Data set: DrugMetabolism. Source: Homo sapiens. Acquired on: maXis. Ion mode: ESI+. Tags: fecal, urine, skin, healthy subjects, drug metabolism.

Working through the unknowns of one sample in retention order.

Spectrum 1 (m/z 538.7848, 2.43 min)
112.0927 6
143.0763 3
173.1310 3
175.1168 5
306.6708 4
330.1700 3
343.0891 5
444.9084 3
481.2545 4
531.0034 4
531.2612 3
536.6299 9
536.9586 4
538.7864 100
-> No formula scored well. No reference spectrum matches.

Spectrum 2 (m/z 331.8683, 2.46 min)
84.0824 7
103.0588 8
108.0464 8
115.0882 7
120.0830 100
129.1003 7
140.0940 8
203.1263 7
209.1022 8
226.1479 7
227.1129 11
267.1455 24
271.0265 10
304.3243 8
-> By mass alone: 115.0882 C5H11N2O+, 84.0824 C5H10N+. No formula scored well. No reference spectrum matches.

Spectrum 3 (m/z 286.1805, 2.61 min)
91.0561 45 C7H7+
117.0548 6
130.9976 5
165.0664 5
166.0708 4
176.1073 5 C11H14NO+
178.1205 16
181.1028 13 C14H13+
183.0953 5
194.1181 23 C11H16NO2+ (loss of C7H8)
286.1801 100 C18H24NO2+ precursor
-> Ion C18H24NO2+, likely [M+H]+ of C18H23NO2; structure open. Estimated probability 0.90.
Possible structures for C18H23NO2 [M+H]+ (probability): 2-[benzyl(2-phenylmethoxyethyl)amino]ethanol, OCCN(CCOCc1ccccc1)Cc1ccccc1 (0.18) | something else (0.82)
